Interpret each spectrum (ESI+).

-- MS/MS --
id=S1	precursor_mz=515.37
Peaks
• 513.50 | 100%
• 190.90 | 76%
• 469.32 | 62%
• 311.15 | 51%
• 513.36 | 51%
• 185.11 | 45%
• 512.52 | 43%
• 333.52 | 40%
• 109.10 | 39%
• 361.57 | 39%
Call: Tentative composition C30H52NaO5+. Another ion of the same compound would help confirm this. Observed at 568 s.

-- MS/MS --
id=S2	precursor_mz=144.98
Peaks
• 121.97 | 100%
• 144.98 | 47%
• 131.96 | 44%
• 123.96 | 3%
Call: Tentative composition C2H7ClO3P+. A better scan would help confirm this. Observed at 568 s.

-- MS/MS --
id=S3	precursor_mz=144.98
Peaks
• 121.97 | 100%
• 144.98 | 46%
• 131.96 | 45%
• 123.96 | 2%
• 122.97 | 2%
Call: Tentative composition C2H7ClO3P+. A better scan would help confirm this. Observed at 569 s.

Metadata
MS platform: maXis
Study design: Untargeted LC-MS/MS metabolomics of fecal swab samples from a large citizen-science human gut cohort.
Run type: blank
Dataset: AmericanGut3K dataset
